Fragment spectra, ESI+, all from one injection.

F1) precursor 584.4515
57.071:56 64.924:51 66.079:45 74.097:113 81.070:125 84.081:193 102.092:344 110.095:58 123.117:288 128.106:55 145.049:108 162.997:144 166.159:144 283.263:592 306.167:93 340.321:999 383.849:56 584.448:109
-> Ion C33H62NO7+, likely [M+H]+ of C33H61NO7; structure open. Likely class: Fatty Acyls. This scan alone may not settle the call. Confidence 0.87. Retention time: 321 s.
Chance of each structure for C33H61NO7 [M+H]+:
- CCCCCCCCCCCCCCCC(=O)OCCN1C(C)(C)CC(OC(=O)CCC(=O)OCCO)CC1(C)C (in silico) (0.17)
- something else (0.83)
Fragment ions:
- 57.071 C4H9+
- 74.097 C4H12N+
- 81.070 C6H9+
- 84.081 C5H10N+
- 102.092 C5H12NO+
- 123.117 C9H15+
- 128.106 C7H14NO+
- 145.049 C6H9O4+
- 166.159 C11H20N+
- 283.263 C18H35O2+
- 340.321 C21H42NO2+
- 584.448 C33H62NO7+ (precursor)

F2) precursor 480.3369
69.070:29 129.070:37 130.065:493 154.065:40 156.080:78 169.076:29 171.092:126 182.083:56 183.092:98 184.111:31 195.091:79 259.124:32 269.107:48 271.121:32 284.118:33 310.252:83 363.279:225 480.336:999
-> By mass alone: 171.092 C11H11N2+, 156.080 C11H10N+, 130.065 C9H8N+, 129.070 C10H9+. Possible markers: 130.065 (indole methylene). Retention time: 323 s.

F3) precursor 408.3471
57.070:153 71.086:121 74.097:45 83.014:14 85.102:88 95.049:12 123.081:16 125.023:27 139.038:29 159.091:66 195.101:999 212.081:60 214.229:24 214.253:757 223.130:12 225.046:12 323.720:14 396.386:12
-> Candidate ion formulas, none certain: C25H46NO3+ 0.89. If right, neutral C25H45NO3, [M+H]+. Under C25H46NO3+: fragments: 214.253 C14H32N+, 195.101 C11H15O3+, 85.102 C6H13+, 74.097 C4H12N+, 71.086 C5H11+, 57.070 C4H9+. Retention time: 324 s.

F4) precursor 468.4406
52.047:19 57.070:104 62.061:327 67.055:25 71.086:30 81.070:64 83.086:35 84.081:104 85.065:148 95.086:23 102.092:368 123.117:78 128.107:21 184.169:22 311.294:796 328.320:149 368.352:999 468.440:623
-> Likely CCCCCCCCCCCCCCCCCC(=O)OCCN1C(C)(C)CC(O)CC1(C)C or a close isomer (C29H57NO3, [M+H]+). Likely class: Fatty Acyls. Confidence 0.72. Retention time: 327 s.
Chance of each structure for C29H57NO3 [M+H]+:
- CCCCCCCCCCCCCCCCCC(=O)OCCN1C(C)(C)CC(O)CC1(C)C (0.72)
- something else (0.28)
Fragment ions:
- 57.070 C4H9+
- 62.061 C2H8NO+
- 81.070 C6H9+
- 84.081 C5H10N+
- 85.065 C5H9O+
- 102.092 C5H12NO+
- 123.117 C9H15+
- 311.294 C20H39O2+
- 368.352 C23H46NO2+
- 468.440 C29H58NO3+ (precursor)

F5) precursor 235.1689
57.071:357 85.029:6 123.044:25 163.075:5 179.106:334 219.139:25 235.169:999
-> [M+H]+ of C15H22O2, probably 3,5-Ditert-butyl-4-hydroxybenzaldehyde, CC(C)(C)c1cc(C=O)cc(C(C)(C)C)c1O. Confidence 0.75. Retention time: 327 s.
Chance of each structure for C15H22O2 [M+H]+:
- 3,5-Ditert-butyl-4-hydroxybenzaldehyde, CC(C)(C)c1cc(C=O)cc(C(C)(C)C)c1O (0.75)
- 3,5-Di-tert-butylsalicylaldehyde, CC(C)(C)c1cc(C=O)c(O)c(C(C)(C)C)c1 (0.06)
- something else (0.19)
Fragment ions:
- 57.071 C4H9+
- 123.044 C7H7O2+
- 179.106 C11H15O2+
- 235.169 C15H23O2+ (precursor)

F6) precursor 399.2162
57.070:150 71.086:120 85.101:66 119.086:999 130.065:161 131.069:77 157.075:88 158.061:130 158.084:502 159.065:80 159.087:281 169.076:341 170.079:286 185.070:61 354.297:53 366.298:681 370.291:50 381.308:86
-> By mass alone: 130.065 C9H8N+, 119.086 C9H11+, 85.101 C6H13+. Possible markers: 130.065 (indole methylene). Retention time: 327 s.

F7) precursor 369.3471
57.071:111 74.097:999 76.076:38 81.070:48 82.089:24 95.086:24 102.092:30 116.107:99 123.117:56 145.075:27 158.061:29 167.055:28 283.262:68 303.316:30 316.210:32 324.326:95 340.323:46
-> Best ion formula, uncertain: C22H45N2O2+. Confidence 0.85. Retention time: 329 s.
Fragment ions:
- 57.071 C4H9+
- 74.097 C4H12N+
- 81.070 C6H9+
- 116.107 C6H14NO+
- 123.117 C9H15+
- 324.326 C21H42NO+

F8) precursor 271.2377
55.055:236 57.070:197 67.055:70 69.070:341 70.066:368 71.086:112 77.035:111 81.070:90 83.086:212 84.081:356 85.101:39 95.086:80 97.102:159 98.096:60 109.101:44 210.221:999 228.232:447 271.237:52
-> Ion C15H31N2O2+, likely [M+H]+ of C15H30N2O2; structure open. Confidence 0.81. Retention time: 329 s.
Fragment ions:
- 55.055 C4H7+
- 57.070 C4H9+
- 67.055 C5H7+
- 69.070 C5H9+
- 70.066 C4H8N+
- 71.086 C5H11+
- 81.070 C6H9+
- 83.086 C6H11+
- 84.081 C5H10N+
- 95.086 C7H11+
- 97.102 C7H13+
- 98.096 C6H12N+
- 109.101 C8H13+
- 210.221 C14H28N+
- 228.232 C14H30NO+
- 271.237 C15H31N2O2+ (precursor)

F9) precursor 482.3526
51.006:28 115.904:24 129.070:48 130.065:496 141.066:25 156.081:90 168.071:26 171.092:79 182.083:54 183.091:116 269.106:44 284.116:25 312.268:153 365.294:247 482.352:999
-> By mass alone: 171.092 C11H11N2+, 156.081 C11H10N+, 130.065 C9H8N+, 129.070 C10H9+. Possible markers: 130.065 (indole methylene). Retention time: 331 s.

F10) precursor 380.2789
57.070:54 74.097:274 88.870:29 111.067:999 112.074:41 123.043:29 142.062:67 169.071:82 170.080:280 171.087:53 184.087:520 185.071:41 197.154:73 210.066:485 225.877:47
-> By mass alone: 171.087 C6H11N4O2+, 142.062 C5H8N3O2+, 111.067 C4H7N4+, 74.097 C4H12N+. Retention time: 333 s.

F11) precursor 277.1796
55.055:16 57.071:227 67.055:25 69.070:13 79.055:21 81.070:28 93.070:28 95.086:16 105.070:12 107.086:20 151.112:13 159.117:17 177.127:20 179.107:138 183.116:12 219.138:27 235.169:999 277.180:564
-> Tentatively (2,6-ditert-butyl-4-formylphenyl) acetate, CC(=O)Oc1c(C(C)(C)C)cc(C=O)cc1C(C)(C)C or a related isomer (C17H24O3, [M+H]+). Confidence 0.50. Retention time: 334 s.
Chance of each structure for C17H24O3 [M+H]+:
- (2,6-ditert-butyl-4-formylphenyl) acetate, CC(=O)Oc1c(C(C)(C)C)cc(C=O)cc1C(C)(C)C (0.38)
- (2,4-ditert-butyl-6-formylphenyl) acetate, CC(=O)Oc1c(C=O)cc(C(C)(C)C)cc1C(C)(C)C (0.05)
- (3,6-ditert-butyl-2-formylphenyl) acetate, CC(=O)Oc1c(C(C)(C)C)ccc(C(C)(C)C)c1C=O (0.03)
- CC(=O)OC=C1C=C(C(C)(C)C)C(=O)C(C(C)(C)C)=C1 (0.03)
- something else (0.51)
Fragment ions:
- 57.071 C4H9+
- 179.107 C11H15O2+
- 235.169 C15H23O2+
- 277.180 C17H25O3+ (precursor)

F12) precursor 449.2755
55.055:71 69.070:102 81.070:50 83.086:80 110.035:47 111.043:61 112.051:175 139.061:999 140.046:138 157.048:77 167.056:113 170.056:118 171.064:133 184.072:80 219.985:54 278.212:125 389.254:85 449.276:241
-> By mass alone: 170.056 C6H8N3O3+, 167.056 C6H7N4O2+, 140.046 C5H6N3O2+, 139.061 C5H7N4O+, 112.051 C4H6N3O+, 83.086 C6H11+, 69.070 C5H9+. Candidate ion formulas, none certain: C23H37N4O5+ 0.27. Retention time: 334 s.

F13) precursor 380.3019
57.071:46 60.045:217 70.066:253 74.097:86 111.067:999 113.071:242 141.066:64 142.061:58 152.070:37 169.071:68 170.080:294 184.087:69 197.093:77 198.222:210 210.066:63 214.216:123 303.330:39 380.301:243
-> By mass alone: 142.061 C5H8N3O2+, 141.066 C6H9N2O2+, 113.071 C5H9N2O+, 111.067 C4H7N4+. Candidate ion formulas, none certain: C20H38N5O2+ 0.26. Retention time: 334 s.

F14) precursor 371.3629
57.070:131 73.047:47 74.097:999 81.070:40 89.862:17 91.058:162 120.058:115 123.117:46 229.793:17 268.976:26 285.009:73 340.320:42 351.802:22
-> Best ion formula, uncertain: C22H47N2O2+. Confidence 0.78. Retention time: 335 s.
Fragment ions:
- 57.070 C4H9+
- 74.097 C4H12N+
- 123.117 C9H15+
- 340.320 C21H42NO2+

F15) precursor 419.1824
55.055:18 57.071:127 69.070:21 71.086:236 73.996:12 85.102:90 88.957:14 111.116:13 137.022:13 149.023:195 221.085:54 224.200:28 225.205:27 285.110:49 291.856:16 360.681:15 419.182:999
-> Best ion formula, uncertain: C24H28NaO5+. This ion alone may not settle the call. Confidence 0.89. Retention time: 335 s.
Fragment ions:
- 55.055 C4H7+
- 57.071 C4H9+
- 69.070 C5H9+
- 71.086 C5H11+
- 85.102 C6H13+
- 149.023 C8H5O3+
- 285.110 C15H18NaO4+
- 419.182 C24H28NaO5+ (precursor)

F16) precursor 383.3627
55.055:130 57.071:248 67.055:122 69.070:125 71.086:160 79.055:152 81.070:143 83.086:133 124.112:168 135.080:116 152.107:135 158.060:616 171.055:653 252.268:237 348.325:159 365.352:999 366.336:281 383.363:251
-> Ion C23H47N2O2+, likely [M+H]+ of C23H46N2O2; structure open. Confidence 0.80. Retention time: 338 s.
Fragment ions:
- 55.055 C4H7+
- 57.071 C4H9+
- 67.055 C5H7+
- 69.070 C5H9+
- 71.086 C5H11+
- 79.055 C6H7+
- 81.070 C6H9+
- 83.086 C6H11+
- 124.112 C8H14N+
- 135.080 C9H11O+
- 152.107 C9H14NO+
- 252.268 C17H34N+
- 365.352 C23H45N2O+
- 366.336 C23H44NO2+
- 383.363 C23H47N2O2+ (precursor)

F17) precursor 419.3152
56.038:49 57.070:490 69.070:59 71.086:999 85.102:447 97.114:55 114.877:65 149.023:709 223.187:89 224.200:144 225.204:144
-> Ion C26H43O4+, likely [M+H]+ of C26H42O4; structure open. Likely class: Benzene and substituted derivatives. Confidence 0.95. Retention time: 339 s.
Chance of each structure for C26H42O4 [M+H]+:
- Diisononyl phthalate, CC(C)CCCCCCOC(=O)c1ccccc1C(=O)OCCCCCCC(C)C (0.30)
- Bis(3,5,5-trimethylhexyl) phthalate, CC(CCOC(=O)c1ccccc1C(=O)OCCC(C)CC(C)(C)C)CC(C)(C)C (0.05)
- bis(2,4-dimethylheptyl) benzene-1,2-dicarboxylate, CCCC(C)CC(C)COC(=O)c1ccccc1C(=O)OCC(C)CC(C)CCC (0.03)
- something else (0.62)
Fragment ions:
- 57.070 C4H9+
- 69.070 C5H9+
- 71.086 C5H11+
- 85.102 C6H13+
- 149.023 C8H5O3+

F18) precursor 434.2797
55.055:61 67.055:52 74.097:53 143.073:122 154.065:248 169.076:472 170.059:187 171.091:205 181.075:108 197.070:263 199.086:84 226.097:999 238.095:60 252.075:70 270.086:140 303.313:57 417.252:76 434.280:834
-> Ion C27H36N3O2+, likely [M+H]+ of C27H35N3O2; structure open. Confidence 0.71. Retention time: 340 s.
Fragment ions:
- 55.055 C4H7+
- 67.055 C5H7+
- 74.097 C4H12N+
- 143.073 C10H9N+•
- 154.065 C11H8N+
- 169.076 C11H9N2+
- 171.091 C11H11N2+
- 181.075 C12H9N2+
- 197.070 C12H9N2O+
- 199.086 C12H11N2O+
- 226.097 C13H12N3O+
- 434.280 C27H36N3O2+ (precursor)

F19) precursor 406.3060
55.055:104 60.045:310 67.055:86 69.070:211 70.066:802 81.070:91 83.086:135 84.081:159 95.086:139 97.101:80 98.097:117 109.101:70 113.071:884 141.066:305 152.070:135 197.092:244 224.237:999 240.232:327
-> Candidate ion formulas, none certain: C23H40N3O3+ 0.50. If right, neutral C23H39N3O3, [M+H]+. Under C23H40N3O3+: main product ions: 240.232 C15H30NO+, 224.237 C15H30N+, 197.092 C9H13N2O3+, 152.070 C8H10NO2+, 141.066 C6H9N2O2+, 113.071 C5H9N2O+, 109.101 C8H13+, 98.097 C6H12N+, 97.101 C7H13+, 95.086 C7H11+, 84.081 C5H10N+, 83.086 C6H11+, 81.070 C6H9+, 70.066 C4H8N+, 69.070 C5H9+, 67.055 C5H7+, 60.045 C2H6NO+, 55.055 C4H7+. Retention time: 341 s.

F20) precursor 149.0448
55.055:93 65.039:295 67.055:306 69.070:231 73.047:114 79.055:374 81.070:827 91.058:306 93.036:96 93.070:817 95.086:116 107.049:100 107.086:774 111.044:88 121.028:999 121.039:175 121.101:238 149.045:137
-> By mass alone: 121.039 C6H5N2O+, 111.044 C6H7O2+, 79.055 C6H7+. Retention time: 342 s.

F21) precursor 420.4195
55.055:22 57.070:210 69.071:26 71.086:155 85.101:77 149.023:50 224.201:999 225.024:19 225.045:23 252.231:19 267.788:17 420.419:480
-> Best ion formula, uncertain: C28H54NO+. Confidence 0.87. Retention time: 342 s.
Fragment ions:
- 57.070 C4H9+
- 71.086 C5H11+
- 85.101 C6H13+
- 224.201 C14H26NO+
- 420.419 C28H54NO+ (precursor)

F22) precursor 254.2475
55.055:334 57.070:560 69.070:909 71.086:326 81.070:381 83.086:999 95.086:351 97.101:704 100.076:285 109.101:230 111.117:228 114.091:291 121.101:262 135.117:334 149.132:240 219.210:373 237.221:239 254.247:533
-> Ion C16H32NO+, likely [M+H]+ of C16H31NO; structure open. Confidence 0.75. Retention time: 342 s.
Fragment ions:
- 55.055 C4H7+
- 57.070 C4H9+
- 69.070 C5H9+
- 71.086 C5H11+
- 81.070 C6H9+
- 83.086 C6H11+
- 95.086 C7H11+
- 97.101 C7H13+
- 100.076 C5H10NO+
- 109.101 C8H13+
- 111.117 C8H15+
- 114.091 C6H12NO+
- 121.101 C9H13+
- 135.117 C10H15+
- 219.210 C16H27+
- 237.221 C16H29O+
- 254.247 C16H32NO+ (precursor)

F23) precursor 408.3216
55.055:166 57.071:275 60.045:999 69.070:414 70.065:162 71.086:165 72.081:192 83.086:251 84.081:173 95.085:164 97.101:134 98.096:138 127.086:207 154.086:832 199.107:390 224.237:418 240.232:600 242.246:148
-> By mass alone: 154.086 C8H12NO2+, 127.086 C6H11N2O+, 98.096 C6H12N+, 97.101 C7H13+, 95.085 C7H11+, 84.081 C5H10N+, 83.086 C6H11+, 72.081 C4H10N+, 71.086 C5H11+, 70.065 C4H8N+. Possible markers: 84.081 (lysine or pipecolate immonium), 70.065 (proline immonium). Retention time: 343 s.

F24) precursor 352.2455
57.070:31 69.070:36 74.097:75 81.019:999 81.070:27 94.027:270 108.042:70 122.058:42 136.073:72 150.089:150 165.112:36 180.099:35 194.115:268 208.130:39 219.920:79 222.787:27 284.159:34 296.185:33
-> Ion C18H35NNaO4+, likely [M+Na]+ of C18H35NO4; structure open. Confidence 0.75. Retention time: 343 s.
Chance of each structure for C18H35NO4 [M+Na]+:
- CCCCCCCCC1OOC(CCCCCCCC(N)=O)O1 (in silico) (0.19)
- something else (0.81)
Fragment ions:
- 74.097 C4H12N+
- 81.019 CH5O4+
- 94.027 C3H5NNaO+
- 108.042 C4H7NNaO+
- 122.058 C5H9NNaO+
- 136.073 C6H11NNaO+
- 150.089 C7H13NNaO+
- 194.115 C9H17NNaO2+

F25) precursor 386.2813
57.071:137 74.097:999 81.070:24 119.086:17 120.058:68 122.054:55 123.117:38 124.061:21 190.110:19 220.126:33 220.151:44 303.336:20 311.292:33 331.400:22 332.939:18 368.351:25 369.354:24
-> By mass alone: 74.097 C4H12N+. Candidate ion formulas, none certain: C21H41NO3P+ 0.33. Retention time: 343 s.

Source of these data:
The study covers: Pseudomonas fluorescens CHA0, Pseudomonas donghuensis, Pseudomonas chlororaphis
Acquired on: Q Exactive HF
Preparation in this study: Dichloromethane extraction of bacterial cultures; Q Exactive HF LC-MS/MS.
This injection: extract: dichloromethane
Study: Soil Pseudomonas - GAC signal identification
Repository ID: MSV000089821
